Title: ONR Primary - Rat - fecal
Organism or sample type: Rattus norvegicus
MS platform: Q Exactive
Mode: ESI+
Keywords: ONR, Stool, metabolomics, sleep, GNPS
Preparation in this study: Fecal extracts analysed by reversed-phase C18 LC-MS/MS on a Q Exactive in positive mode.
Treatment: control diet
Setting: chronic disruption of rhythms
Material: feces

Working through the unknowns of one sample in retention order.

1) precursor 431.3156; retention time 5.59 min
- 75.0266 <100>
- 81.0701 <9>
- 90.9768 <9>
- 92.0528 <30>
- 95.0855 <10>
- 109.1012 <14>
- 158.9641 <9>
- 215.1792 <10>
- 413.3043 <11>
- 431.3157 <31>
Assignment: Composition C27H43O4+; not identified further. A better scan would help confirm this. Some main peaks are unassigned, so the spectrum may be mixed.

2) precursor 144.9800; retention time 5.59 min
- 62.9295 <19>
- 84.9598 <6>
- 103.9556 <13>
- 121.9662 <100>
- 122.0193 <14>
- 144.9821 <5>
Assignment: Reads as inorganic or metal-containing ion. Estimated probability 0.80.

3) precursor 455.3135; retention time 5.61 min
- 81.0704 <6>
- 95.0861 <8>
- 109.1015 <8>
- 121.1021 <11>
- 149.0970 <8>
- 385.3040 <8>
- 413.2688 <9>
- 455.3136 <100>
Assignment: Likely formula C27H44O4 ([M+Na]+, ion C27H44NaO4+). Class: Steroids and steroid derivatives. Estimated probability 0.86.
Peak assignments: m/z 81.0704 C6H9+; m/z 95.0861 C7H11+; m/z 109.1015 C8H13+; m/z 121.1021 C9H13+; m/z 149.0970 C10H13O+; m/z 455.3136 precursor

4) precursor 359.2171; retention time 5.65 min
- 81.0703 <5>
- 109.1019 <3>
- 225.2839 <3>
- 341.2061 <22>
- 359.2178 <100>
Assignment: Best ion formula, uncertain: C17H31N2O6+. Estimated probability 0.74.
Peak assignments: m/z 81.0703 C6H9+; m/z 109.1019 C8H13+; m/z 341.2061 C17H29N2O5+; m/z 359.2178 precursor
Ranked candidates for C17H30N2O6 [M+H]+: 0.27 CC1NC(CNC(=O)CC2(CC(=O)O)CCCCC2)C(O)C(O)C1O; 0.06 CCC12CN3CC(CC)(CN(C1)C3C(O)C(O)C(O)C(O)CO)C2=O; 0.05 COC(C(=O)NC1CCCNC1=O)C(O)C(O)C(O)C=CC(C)(C)C; 0.62 none of these

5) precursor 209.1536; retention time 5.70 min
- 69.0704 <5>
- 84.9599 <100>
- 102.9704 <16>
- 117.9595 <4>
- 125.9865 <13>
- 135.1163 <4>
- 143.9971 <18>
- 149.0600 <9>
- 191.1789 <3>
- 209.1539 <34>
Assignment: Best ion formula, uncertain: C13H21O2+. This spectrum alone may not be enough to confirm it. Some main peaks are unassigned, so the spectrum may be mixed.

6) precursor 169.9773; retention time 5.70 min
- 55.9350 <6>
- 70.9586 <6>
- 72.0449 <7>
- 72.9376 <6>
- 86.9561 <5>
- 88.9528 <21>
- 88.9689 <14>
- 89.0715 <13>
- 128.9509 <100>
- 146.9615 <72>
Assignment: Reads as inorganic or metal-containing ion. Estimated probability 0.80.

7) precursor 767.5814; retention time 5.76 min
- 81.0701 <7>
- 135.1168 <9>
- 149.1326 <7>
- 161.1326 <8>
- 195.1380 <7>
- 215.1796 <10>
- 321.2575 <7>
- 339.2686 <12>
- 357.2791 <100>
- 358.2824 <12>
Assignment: [M+H]+ of C48H78O7; a weak lead is CC(CCC(=O)OC1CCC2(C)C(CCC3C2CC(O)C2(C)C(C(C)CCC(=O)O)CCC32)C1)C1CCC2C3CCC4CC(O)CCC4(C)C3CC(O)C12C or something close to it. Class: Steroids and steroid derivatives. Estimated probability 0.51.
Peak assignments: m/z 81.0701 C6H9+; m/z 135.1168 C10H15+; m/z 149.1326 C11H17+; m/z 161.1326 C12H17+; m/z 195.1380 C12H19O2+; m/z 215.1796 C16H23+; m/z 321.2575 C24H33+; m/z 339.2686 C24H35O+; m/z 357.2791 C24H37O2+

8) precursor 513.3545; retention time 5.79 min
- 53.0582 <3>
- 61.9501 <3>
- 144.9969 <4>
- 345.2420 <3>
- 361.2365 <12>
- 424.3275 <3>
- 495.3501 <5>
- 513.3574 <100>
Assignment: Best ion formula, uncertain: C30H50NaO5+.

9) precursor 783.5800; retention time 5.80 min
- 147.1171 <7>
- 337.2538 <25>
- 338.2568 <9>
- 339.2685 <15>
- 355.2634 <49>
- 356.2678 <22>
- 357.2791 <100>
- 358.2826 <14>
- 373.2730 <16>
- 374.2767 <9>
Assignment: Best ion formula, uncertain: C48H79O8+. Estimated probability 0.58.
Peak assignments: m/z 147.1171 C11H15+; m/z 337.2538 C24H33O+; m/z 339.2685 C24H35O+; m/z 355.2634 C24H35O2+; m/z 357.2791 C24H37O2+; m/z 373.2730 C24H37O3+
Ranked candidates for C48H78O8 [M+H]+: 0.08 CC(CCC(=O)O)C1CCC2C3C(O)CC4CC(OC(=O)CCC(C)C5CCC6C7C(O)CC8CC(O)CCC8(C)C7CC(O)C56C)CCC4(C)C3CCC12C; 0.03 CC(CCC(=O)OC1CCC2(C)C(C1)CC(O)C1C2CC(O)C2(C)C(C(C)CCC(=O)O)CCC12)C1CCC2C3CCC4CC(O)CCC4(C)C3CC(O)C12C; 0.89 none of these

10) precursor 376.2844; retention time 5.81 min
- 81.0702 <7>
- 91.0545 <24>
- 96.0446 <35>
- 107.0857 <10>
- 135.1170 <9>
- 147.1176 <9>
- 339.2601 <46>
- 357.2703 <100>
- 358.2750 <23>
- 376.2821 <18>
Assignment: Best ion formula, uncertain: C23H38NO3+.

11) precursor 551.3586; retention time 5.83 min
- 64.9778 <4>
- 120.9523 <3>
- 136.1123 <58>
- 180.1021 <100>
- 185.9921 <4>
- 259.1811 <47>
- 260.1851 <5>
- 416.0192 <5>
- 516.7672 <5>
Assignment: Ranked ion formulas (unconfirmed): C32H47N4O4+ (72% of fragment height). Fragments with one fitting formula: 136.1123 C9H14N+.

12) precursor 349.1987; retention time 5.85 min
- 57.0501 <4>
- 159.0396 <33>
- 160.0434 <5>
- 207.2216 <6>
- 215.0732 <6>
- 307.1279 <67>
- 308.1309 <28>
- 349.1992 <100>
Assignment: Composition C18H30NaO5+; not identified further. This ion alone may not settle the call. Some main peaks are unassigned, so the spectrum may be mixed.

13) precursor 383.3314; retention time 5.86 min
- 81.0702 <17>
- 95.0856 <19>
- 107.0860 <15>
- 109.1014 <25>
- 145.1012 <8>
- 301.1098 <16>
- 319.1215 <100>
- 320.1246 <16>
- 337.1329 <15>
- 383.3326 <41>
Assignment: Composition C27H43O+; not identified further. Some main peaks are unassigned, so the spectrum may be mixed.

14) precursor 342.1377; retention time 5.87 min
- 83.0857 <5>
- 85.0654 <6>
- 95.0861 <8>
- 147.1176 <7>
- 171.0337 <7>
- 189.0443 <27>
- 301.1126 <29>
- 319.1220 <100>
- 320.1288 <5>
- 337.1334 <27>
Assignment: Fragments with one fitting formula: 147.1176 C11H15+, 95.0861 C7H11+, 85.0654 C5H9O+, 83.0857 C6H11+.

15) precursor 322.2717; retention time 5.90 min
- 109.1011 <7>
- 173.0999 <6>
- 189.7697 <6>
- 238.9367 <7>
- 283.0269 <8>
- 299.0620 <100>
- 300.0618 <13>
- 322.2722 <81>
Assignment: Reads as siloxane background ion. Estimated probability 0.95.

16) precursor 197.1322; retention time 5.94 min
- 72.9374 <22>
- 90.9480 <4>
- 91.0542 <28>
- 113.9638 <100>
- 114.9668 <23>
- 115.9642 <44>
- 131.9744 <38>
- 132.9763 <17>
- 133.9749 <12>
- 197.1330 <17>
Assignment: Best ion formula, uncertain: C15H17+. A better scan would help confirm this. Some main peaks are unassigned, so the spectrum may be mixed.

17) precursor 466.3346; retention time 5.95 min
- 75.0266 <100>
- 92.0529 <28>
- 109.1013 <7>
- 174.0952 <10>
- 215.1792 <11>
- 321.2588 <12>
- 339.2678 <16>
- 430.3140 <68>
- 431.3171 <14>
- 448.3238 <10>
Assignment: [M+H]+ of C27H47NO3S; a weak lead is CSCCNC(=O)CCC(C)C1CCC2C3CCC4CC(O)CCC4(C)C3CC(O)C12C or something close to it. Class: Steroids and steroid derivatives. Estimated probability 0.52.
Peak assignments: m/z 75.0266 C3H7S+; m/z 92.0529 C3H10NS+; m/z 109.1013 C8H13+; m/z 174.0952 C8H16NOS+; m/z 215.1792 C16H23+; m/z 321.2588 C24H33+; m/z 339.2678 C24H35O+; m/z 430.3140 C27H44NOS+; m/z 448.3238 C27H46NO2S+
Ranked candidates for C27H47NO3S [M+H]+: 0.30 CSCCNC(=O)CCC(C)C1CCC2C3CCC4CC(O)CCC4(C)C3CC(O)C12C; 0.19 CSCCNC(=O)CCC(C)C1CCC2C3C(O)CC4CC(O)CCC4(C)C3CCC12C; 0.51 none of these

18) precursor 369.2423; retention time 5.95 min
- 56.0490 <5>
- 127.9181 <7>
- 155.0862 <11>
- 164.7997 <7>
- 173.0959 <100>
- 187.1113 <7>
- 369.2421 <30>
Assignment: Best ion formula, uncertain: C24H33O3+. Estimated probability 0.60.
Peak assignments: m/z 155.0862 C12H11+; m/z 173.0959 C12H13O+; m/z 187.1113 C13H15O+; m/z 369.2421 precursor

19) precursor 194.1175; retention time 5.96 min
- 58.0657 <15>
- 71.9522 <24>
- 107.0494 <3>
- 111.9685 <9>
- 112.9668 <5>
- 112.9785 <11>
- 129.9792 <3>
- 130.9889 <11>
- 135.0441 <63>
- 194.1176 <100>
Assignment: Likely formula C11H16NO2 ([M]+, ion C11H16NO2+). Estimated probability 0.81.
Peak assignments: m/z 58.0657 C3H8N+; m/z 107.0494 C7H7O+; m/z 135.0441 C8H7O2+; m/z 194.1176 precursor
Ranked candidates for C11H16NO2 [M]+: 0.48 (4-carboxyphenyl)methyl-trimethylazanium, C[N+](C)(C)Cc1ccc(C(=O)O)cc1; 0.03 (3-carboxyphenyl)methyl-trimethylazanium, C[N+](C)(C)Cc1cccc(C(=O)O)c1; 0.49 none of these

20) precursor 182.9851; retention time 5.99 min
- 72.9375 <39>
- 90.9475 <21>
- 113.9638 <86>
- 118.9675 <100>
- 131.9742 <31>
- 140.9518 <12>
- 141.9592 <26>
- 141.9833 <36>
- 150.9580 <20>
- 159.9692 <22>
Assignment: Reads as inorganic or metal-containing ion. Estimated probability 0.80.

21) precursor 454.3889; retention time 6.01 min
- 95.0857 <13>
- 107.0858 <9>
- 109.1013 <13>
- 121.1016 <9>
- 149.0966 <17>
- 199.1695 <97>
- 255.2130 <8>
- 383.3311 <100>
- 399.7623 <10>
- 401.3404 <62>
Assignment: [M+NH4]+ of C27H48O4; a weak lead is 5beta-cholestane-3alpha,7alpha,12alpha,26-tetrol, CC(CO)CCCC(C)C1CCC2C3C(O)CC4CC(O)CCC4(C)C3CC(O)C12C or something close to it. Class: Steroids and steroid derivatives. Estimated probability 0.59.
Peak assignments: m/z 95.0857 C7H11+; m/z 107.0858 C8H11+; m/z 109.1013 C8H13+; m/z 121.1016 C9H13+; m/z 149.0966 C10H13O+; m/z 199.1695 C12H23O2+; m/z 383.3311 C27H43O+; m/z 401.3404 C27H45O2+
Ranked candidates for C27H48O4 [M+NH4]+: 0.15 5beta-cholestane-3alpha,7alpha,12alpha,26-tetrol, CC(CO)CCCC(C)C1CCC2C3C(O)CC4CC(O)CCC4(C)C3CC(O)C12C; 0.06 5beta-Cholestane-3alpha,7alpha,12alpha,23-tetrol, CC(C)CC(O)CC(C)C1CCC2C3C(O)CC4CC(O)CCC4(C)C3CC(O)C12C; 0.05 5beta-cholestane-3alpha,7alpha,12alpha,24-tetrol, CC(C)C(O)CCC(C)C1CCC2C3C(O)CC4CC(O)CCC4(C)C3CC(O)C12C; 0.04 CCC1C(O)C2C(CC(O)C3(C)C(C(C)CC(C)CO)CCC23)C2(C)CCC(O)CC12; 0.03 Cholestane-3,7,12,25-tetrol, CC(CCCC(C)(C)O)C1CCC2C3C(O)CC4CC(O)CCC4(C)C3CC(O)C12C; 0.67 none of these

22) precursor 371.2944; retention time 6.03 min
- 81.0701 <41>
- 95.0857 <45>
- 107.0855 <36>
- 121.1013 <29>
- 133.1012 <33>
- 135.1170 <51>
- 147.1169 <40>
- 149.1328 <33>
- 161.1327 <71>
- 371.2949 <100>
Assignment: Likely Methyl Deoxycholate, COC(=O)CCC(C)C1CCC2C3CCC4CC(O)CCC4(C)C3CC(O)C12C or a close isomer (C25H42O4, [M+H-2H2O]+). Class: Steroids and steroid derivatives. Estimated probability 0.84.
Peak assignments: m/z 81.0701 C6H9+; m/z 95.0857 C7H11+; m/z 107.0855 C8H11+; m/z 121.1013 C9H13+; m/z 133.1012 C10H13+; m/z 135.1170 C10H15+; m/z 147.1169 C11H15+; m/z 149.1328 C11H17+; m/z 161.1327 C12H17+; m/z 371.2949 precursor
Ranked candidates: 0.27 Methyl Deoxycholate, COC(=O)CCC(C)C1CCC2C3CCC4CC(O)CCC4(C)C3CC(O)C12C as [M+H-2H2O]+; 0.06 COC(=O)CCC(C)C1CCC2C3C(O)CC4CC(O)CCC4(C)C3CCC12C as [M+H-2H2O]+; 0.05 COC(=O)CCC(C)C1CCC2C3CCC4C=CCCC4(C)C3CC(O)C12C as [M+H-H2O]+; 0.05 COC(=O)CCC(C)C1CCC2C3CCC4CC(O)CCC4(C)C3C(O)CC12C as [M+H-2H2O]+; 0.03 CC(CCC(=O)O)C1(C)CCC2C3C(O)CC4CC(O)CCC4(C)C3CCC21C as [M+H-2H2O]+; 0.54 none of these

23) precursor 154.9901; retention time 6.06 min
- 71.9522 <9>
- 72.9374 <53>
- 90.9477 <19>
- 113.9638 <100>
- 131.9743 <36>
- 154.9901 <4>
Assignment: Reads as inorganic or metal-containing ion. Estimated probability 0.80.

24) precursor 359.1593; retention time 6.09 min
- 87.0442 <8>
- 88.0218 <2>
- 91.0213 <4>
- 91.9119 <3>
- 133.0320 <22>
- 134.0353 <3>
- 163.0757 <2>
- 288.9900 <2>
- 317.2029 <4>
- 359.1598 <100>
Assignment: Best ion formula, uncertain: C18H20N6NaO+. This ion alone may not settle the call.

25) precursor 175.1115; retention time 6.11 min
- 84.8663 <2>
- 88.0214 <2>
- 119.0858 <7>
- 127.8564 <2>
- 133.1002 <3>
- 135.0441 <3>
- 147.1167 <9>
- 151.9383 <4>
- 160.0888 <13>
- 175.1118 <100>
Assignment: Composition C12H15O+; not identified further. A better scan would help confirm this. Estimated probability 0.96.
Peak assignments: m/z 119.0858 C9H11+; m/z 147.1167 C11H15+; m/z 160.0888 C11H12O+•; m/z 175.1118 precursor

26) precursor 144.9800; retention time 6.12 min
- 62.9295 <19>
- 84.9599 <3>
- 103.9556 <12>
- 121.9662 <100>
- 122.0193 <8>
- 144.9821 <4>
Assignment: Reads as inorganic or metal-containing ion. Estimated probability 0.80.

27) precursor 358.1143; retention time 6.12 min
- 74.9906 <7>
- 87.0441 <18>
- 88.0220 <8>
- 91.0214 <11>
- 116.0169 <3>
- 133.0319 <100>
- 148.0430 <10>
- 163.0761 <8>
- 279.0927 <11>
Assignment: Best ion formula, uncertain: C16H24NO4S2+. Estimated probability 0.54.
Peak assignments: m/z 74.9906 C2H3OS+; m/z 87.0441 C4H7O2+; m/z 88.0220 C3H6NS+; m/z 91.0214 C3H7OS+; m/z 133.0319 C5H9O2S+; m/z 148.0430 C5H10NO2S+; m/z 163.0761 C10H11O2+; m/z 279.0927 C14H17NO3S+•

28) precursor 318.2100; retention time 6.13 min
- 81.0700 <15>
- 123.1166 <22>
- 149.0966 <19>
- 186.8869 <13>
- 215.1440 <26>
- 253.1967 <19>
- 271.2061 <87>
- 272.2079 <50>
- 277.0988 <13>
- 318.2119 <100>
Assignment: Fragments with one fitting formula: 123.1166 C9H15+, 81.0700 C6H9+.

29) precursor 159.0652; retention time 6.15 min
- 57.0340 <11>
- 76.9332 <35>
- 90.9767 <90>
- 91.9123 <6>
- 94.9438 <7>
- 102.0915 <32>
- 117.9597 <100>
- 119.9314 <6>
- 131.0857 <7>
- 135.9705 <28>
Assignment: Best ion formula, uncertain: C7H11O4+. Some main peaks are unassigned, so the spectrum may be mixed.

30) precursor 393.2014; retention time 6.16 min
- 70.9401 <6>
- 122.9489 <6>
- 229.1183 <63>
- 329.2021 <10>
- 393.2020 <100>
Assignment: Best ion formula, uncertain: C20H29N2O6+. A better scan would help confirm this. Estimated probability 0.86.
Peak assignments: m/z 229.1183 C10H17N2O4+; m/z 393.2020 precursor
